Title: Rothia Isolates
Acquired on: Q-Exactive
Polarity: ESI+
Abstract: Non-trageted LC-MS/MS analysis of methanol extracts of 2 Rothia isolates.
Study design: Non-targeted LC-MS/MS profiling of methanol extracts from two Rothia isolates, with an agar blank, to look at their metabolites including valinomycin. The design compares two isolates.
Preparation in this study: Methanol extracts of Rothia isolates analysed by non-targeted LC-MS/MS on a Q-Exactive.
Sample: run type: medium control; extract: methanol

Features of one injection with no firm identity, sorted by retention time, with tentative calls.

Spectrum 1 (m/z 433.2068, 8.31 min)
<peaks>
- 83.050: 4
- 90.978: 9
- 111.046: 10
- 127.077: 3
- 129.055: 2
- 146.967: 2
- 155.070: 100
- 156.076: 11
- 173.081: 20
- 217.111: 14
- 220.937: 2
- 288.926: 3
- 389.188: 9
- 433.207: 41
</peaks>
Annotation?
Best ion formula, uncertain: C20H33O10+. This ion alone may not settle the call. (p = 0.78).
Assigned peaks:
- m/z 433.207 C20H33O10+ (precursor)
- m/z 173.081 C8H13O4+
- m/z 155.070 C8H11O3+

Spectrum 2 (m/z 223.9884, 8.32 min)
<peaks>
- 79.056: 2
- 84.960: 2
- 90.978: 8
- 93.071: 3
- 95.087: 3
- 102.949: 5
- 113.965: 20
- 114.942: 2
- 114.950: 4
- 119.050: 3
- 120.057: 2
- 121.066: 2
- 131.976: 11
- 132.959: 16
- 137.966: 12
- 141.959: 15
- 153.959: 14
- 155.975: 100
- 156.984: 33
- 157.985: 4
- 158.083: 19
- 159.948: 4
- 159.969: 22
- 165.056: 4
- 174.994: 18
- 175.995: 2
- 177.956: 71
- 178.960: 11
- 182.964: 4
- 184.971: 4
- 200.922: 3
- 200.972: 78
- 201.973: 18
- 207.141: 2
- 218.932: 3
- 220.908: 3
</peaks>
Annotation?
Reads as inorganic or metal-containing ion. (p = 0.80)

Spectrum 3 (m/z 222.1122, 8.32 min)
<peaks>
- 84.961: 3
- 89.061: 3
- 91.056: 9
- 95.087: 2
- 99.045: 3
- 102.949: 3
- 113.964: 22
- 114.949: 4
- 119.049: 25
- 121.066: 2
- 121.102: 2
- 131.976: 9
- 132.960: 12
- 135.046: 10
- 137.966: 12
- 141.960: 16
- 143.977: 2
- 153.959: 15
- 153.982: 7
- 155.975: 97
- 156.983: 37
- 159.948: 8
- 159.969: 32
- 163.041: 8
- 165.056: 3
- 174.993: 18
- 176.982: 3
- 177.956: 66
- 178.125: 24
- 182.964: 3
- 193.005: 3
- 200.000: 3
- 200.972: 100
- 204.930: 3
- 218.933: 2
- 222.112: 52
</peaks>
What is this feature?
Best ion formula, uncertain: C12H16NO3+. The call may need more than this one scan. Much of the strong signal is not assigned to this ion.

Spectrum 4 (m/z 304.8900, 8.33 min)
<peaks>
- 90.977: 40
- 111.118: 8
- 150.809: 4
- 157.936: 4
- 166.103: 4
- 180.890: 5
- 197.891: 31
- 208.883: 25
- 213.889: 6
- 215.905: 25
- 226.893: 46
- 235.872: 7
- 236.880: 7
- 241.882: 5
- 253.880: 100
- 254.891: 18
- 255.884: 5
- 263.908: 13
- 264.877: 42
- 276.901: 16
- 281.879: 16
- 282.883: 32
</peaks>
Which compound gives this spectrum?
Reads as inorganic or metal-containing ion. (p = 0.80)

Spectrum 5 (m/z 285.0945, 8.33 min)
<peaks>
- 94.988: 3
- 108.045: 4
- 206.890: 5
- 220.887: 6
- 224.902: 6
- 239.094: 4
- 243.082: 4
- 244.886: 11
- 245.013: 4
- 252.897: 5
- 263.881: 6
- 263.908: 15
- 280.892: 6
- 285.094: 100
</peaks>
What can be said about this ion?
Reads as inorganic or metal-containing ion. A better scan would help confirm this. (p = 0.78)

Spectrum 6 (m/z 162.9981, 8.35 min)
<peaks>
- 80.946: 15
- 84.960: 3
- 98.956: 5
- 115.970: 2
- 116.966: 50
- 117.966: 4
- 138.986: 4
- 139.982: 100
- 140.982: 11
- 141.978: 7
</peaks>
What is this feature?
Reads as inorganic or metal-containing ion. (p = 0.80)

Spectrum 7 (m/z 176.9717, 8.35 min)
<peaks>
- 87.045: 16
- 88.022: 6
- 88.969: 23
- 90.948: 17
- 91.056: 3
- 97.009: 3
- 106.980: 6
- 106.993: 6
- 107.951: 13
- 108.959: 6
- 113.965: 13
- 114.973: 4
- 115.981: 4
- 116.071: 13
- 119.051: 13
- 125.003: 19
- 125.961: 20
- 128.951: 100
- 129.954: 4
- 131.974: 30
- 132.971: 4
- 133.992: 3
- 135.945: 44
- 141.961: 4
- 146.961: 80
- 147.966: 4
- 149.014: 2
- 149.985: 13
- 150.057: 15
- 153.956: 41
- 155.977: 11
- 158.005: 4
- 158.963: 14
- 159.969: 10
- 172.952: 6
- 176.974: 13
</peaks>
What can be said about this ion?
Reads as inorganic or metal-containing ion. (p = 0.80)

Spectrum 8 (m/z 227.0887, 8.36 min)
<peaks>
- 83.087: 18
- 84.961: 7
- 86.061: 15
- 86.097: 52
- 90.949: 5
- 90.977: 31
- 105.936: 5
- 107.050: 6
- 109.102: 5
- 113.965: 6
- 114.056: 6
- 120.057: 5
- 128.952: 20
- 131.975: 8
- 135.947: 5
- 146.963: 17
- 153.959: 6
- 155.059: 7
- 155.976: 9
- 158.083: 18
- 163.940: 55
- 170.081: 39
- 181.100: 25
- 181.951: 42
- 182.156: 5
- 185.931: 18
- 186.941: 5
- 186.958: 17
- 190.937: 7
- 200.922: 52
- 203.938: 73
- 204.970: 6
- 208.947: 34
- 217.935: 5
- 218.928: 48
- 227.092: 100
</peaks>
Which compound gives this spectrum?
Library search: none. No formula scored well. By mass alone: 170.081 C8H12NO3+.

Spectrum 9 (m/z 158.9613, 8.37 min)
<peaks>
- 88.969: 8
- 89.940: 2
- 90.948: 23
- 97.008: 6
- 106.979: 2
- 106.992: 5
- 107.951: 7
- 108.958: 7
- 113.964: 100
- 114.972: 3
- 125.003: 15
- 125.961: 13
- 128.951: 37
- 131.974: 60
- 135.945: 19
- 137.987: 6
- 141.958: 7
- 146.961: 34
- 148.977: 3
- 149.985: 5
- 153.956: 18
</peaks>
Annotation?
Reads as inorganic or metal-containing ion. (p = 0.80)

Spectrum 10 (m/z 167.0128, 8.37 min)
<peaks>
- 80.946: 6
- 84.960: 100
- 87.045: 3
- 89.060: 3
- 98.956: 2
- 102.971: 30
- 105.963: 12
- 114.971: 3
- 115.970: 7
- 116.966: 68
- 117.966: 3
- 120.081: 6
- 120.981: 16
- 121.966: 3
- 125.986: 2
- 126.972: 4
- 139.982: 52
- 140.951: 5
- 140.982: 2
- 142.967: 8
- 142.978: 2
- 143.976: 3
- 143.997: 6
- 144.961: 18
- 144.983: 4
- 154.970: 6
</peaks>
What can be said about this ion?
Reads as inorganic or metal-containing ion. (p = 0.80)

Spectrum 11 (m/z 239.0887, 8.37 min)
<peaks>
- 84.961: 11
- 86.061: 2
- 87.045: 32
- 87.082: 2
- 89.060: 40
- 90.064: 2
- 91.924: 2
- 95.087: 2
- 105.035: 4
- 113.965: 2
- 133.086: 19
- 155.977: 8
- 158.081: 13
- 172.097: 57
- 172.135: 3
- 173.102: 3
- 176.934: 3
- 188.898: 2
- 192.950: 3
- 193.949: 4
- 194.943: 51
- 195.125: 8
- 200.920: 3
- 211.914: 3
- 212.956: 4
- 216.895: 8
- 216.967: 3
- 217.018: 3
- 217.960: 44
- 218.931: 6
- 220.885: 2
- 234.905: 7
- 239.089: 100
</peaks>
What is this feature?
Best ion formula, uncertain: C10H16NaO5+. The call may need more than this one scan.

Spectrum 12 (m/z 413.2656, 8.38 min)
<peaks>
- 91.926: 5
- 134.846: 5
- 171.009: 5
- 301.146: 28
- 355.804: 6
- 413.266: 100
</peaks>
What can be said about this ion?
Best ion formula, uncertain: C24H38NaO4+.

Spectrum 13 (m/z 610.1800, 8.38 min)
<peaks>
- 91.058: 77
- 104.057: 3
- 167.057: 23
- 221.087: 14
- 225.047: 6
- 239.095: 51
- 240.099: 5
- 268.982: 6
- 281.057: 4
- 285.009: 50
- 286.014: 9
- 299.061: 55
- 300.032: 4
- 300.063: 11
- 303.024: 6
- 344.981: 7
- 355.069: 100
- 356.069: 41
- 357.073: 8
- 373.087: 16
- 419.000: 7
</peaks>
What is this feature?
Reads as siloxane background ion. (p = 0.95)

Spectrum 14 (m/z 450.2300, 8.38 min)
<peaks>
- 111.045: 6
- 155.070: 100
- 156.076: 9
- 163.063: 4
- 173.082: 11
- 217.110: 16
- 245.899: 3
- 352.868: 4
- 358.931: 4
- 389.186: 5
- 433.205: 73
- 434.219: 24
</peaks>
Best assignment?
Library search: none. No formula scored well. By mass alone: 173.082 C9H9N4+, 155.070 C8H11O3+.

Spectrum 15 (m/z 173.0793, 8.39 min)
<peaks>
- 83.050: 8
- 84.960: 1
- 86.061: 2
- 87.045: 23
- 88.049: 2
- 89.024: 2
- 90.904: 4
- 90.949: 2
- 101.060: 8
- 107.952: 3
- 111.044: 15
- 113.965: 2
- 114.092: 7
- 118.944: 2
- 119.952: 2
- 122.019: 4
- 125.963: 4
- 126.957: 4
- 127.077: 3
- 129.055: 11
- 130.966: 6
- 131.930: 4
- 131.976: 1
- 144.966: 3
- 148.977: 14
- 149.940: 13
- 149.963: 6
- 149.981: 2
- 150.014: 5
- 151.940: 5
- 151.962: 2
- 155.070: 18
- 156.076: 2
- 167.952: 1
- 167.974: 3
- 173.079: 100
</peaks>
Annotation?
The ion at 87.045 would be the monomer if this is a proton-bound dimer. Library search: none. No formula scored well. By mass alone: 155.070 C8H11O3+, 129.055 C6H9O3+, 111.044 C6H7O2+, 101.060 C5H9O2+.
